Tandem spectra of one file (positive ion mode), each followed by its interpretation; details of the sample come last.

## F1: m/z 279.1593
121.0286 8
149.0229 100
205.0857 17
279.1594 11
[M+H]+ of C16H22O4; a weak lead is Dibutyl phthalate, CCCCOC(=O)c1ccccc1C(=O)OCCCC or something close to it. Likely class: Benzene and substituted derivatives. RT 5.0 min.
Chance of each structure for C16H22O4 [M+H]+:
Octyl hydrogen phthalate, CCCCCCCCOC(=O)c1ccccc1C(=O)O, p=30%
Dibutyl phthalate, CCCCOC(=O)c1ccccc1C(=O)OCCCC, p=15%
Diisobutyl phthalate, CC(C)COC(=O)c1ccccc1C(=O)OCC(C)C, p=6%
Butyl isobutyl phthalate, CCCCOC(=O)c1ccccc1C(=O)OCC(C)C, p=3%
other, p=46%
Assigned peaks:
m/z 121.0286 C7H5O2+
m/z 149.0229 C8H5O3+
m/z 205.0857 C12H13O3+ loss of C4H10O
m/z 279.1594 precursor

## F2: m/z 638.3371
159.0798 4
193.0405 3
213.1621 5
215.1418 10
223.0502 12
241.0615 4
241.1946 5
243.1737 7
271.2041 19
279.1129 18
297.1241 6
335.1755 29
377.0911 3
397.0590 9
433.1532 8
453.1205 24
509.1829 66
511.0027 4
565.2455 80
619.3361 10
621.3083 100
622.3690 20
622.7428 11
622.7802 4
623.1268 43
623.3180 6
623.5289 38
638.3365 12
Tentative composition C33H54NO7P2+. RT 4.7 min.
Chance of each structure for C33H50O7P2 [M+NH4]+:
CC(C)(C)c1ccc(OP2OCC3(CO2)COP(=O)(Oc2ccc(C(C)(C)C)cc2C(C)(C)C)OC3)c(C(C)(C)C)c1, p=39%
other, p=61%
Assigned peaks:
m/z 215.1418 C15H19O+
m/z 223.0502 C4H17O6P2+
m/z 241.1946 C18H25+
m/z 243.1737 C17H23O+
m/z 271.2041 C19H27O+
m/z 297.1241 C15H22O4P+
m/z 397.0590 C17H19O7P2+
m/z 433.1532 C19H31O7P2+
m/z 453.1205 C21H27O7P2+
m/z 509.1829 C25H35O7P2+
m/z 565.2455 C29H43O7P2+ loss of C4H11N
m/z 621.3083 C33H51O7P2+ loss of NH3
m/z 638.3365 precursor

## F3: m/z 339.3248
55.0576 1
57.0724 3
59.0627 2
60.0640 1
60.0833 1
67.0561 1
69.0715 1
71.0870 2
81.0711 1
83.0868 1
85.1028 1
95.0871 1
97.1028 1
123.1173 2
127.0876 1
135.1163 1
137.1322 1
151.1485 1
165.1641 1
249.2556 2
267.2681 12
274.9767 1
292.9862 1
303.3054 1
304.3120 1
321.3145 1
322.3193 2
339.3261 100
Tentative composition C22H43O2+. RT 4.9 min.
Assigned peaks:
m/z 123.1173 C9H15+
m/z 135.1163 C10H15+
m/z 137.1322 C10H17+
m/z 151.1485 C11H19+
m/z 165.1641 C12H21+
m/z 267.2681 C18H35O+ loss of C4H8O
m/z 303.3054 C22H39+ loss of 2 H2O
m/z 321.3145 C22H41O+ loss of H2O
m/z 339.3261 precursor

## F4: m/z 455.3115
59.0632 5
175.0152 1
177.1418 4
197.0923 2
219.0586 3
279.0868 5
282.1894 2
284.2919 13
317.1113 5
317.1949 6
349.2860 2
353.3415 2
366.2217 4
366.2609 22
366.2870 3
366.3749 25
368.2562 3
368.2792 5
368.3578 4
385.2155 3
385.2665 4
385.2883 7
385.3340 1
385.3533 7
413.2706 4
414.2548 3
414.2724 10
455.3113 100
Tentative composition C27H44NaO4+. Another ion of the same compound would help confirm this. RT 5.1 min.

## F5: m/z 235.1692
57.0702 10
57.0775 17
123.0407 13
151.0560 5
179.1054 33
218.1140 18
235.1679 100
The ion is C15H23O2+. A better scan would help confirm this. RT 5.1 min.

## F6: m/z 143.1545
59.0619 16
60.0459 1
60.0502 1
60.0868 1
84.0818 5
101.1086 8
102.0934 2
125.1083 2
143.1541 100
Tentative composition C8H19N2+. Another ion of the same compound would help confirm this. RT 5.0 min.

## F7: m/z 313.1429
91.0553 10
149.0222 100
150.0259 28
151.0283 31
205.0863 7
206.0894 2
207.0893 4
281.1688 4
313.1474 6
The ion is C19H21O4+. A better scan would help confirm this. RT 5.0 min.

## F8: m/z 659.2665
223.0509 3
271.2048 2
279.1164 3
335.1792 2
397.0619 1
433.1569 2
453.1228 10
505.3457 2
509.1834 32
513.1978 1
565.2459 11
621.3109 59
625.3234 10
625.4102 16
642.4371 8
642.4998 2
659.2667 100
The ion is C33H50KO7P2+. Another ion of the same compound would help confirm this. RT 4.6 min.

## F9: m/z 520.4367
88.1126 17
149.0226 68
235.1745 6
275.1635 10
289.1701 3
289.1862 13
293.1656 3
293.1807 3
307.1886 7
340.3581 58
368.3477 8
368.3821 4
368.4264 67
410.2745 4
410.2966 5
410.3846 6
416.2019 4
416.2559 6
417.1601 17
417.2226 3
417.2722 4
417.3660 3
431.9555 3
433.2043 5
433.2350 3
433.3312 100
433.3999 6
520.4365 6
Tentative composition C32H58NO4+. Likely class: Benzene and substituted derivatives. RT 5.1 min.
Assigned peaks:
m/z 149.0226 C8H5O3+
m/z 275.1635 C17H23O3+
m/z 307.1886 C18H27O4+
m/z 340.3581 C22H46NO+
m/z 368.4264 C25H54N+
m/z 433.3312 C27H45O4+ loss of C5H13N
m/z 520.4365 precursor

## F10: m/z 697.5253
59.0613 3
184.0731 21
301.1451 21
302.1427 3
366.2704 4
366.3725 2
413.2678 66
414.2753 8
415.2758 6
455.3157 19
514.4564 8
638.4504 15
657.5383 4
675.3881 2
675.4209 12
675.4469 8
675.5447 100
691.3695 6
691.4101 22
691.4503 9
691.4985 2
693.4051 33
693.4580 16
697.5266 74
The ion is C37H75N2NaO6P+. Another ion of the same compound would help confirm this. RT 5.1 min.

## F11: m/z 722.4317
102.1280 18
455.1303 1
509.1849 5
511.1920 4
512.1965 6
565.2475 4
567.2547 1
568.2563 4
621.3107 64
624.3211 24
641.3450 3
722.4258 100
Fragments with one fitting formula: 102.1280 C6H16N+. Ranked ion formulas (unconfirmed): C35H64NO14+, score 0.15. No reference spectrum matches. RT 4.6 min.

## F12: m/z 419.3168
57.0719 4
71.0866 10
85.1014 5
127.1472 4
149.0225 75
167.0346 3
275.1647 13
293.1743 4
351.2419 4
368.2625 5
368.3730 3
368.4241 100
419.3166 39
The ion is C26H43O4+. RT 4.9 min.

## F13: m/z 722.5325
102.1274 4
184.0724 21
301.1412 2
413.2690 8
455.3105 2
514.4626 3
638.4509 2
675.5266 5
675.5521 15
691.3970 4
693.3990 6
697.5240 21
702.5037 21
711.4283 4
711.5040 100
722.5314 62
Tentative composition C38H77NO9P+. RT 5.1 min.

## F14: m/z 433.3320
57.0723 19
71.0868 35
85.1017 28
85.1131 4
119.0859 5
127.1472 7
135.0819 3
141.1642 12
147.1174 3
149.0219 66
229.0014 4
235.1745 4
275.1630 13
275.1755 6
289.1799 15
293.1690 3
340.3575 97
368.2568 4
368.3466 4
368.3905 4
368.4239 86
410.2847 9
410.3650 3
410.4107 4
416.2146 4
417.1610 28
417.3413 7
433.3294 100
Likely formula C27H44O4 ([M+H]+, ion C27H45O4+). RT 5.1 min.

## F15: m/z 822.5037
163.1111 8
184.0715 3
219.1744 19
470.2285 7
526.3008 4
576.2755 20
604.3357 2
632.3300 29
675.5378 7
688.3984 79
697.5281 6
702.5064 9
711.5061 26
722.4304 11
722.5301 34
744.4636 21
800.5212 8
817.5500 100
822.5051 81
Tentative composition C48H69N3NaO7+. Another ion of the same compound would help confirm this. RT 5.1 min.
Assigned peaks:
m/z 163.1111 C11H15O+
m/z 219.1744 C15H23O+
m/z 576.2755 C35H39NNaO5+
m/z 697.5281 C46H69N2O3+
m/z 744.4636 C47H63NNaO5+ loss of CH6N2O2
m/z 822.5051 precursor

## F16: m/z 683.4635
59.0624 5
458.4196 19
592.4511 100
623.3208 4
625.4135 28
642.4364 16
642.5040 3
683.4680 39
Tentative composition C36H69NaO8P+. Another ion of the same compound would help confirm this. RT 4.9 min.

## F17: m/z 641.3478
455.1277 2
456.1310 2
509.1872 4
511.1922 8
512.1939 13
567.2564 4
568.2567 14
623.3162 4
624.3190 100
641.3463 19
Mass differences fit NH3 to 624.3190. Ranked ion formulas (unconfirmed): C28H53N2O14+, score 0.13. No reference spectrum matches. RT 4.6 min.

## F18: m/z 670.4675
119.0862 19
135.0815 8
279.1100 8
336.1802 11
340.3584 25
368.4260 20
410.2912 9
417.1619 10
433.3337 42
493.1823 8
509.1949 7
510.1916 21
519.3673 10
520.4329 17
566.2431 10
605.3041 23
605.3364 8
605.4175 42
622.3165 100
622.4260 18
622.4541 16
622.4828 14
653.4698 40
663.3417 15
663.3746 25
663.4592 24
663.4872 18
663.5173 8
Tentative composition C40H64NO7+. A better scan would help confirm this. RT 5.1 min.

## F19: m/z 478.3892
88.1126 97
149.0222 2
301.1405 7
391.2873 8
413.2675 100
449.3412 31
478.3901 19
Tentative composition C29H52NO4+. The call may need more than this one scan. Much of the strong signal is not assigned to this ion. RT 5.0 min.

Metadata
Species: Mus musculus
Material: retinal tissue
Genotype: Abca1/Abcg1 double knockout, cone specific
Time: 1 year old
Dataset: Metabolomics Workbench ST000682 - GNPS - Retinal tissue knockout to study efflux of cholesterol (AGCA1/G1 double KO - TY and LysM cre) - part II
Keywords: Metabolomics Workbench, ST000682, MS analysis
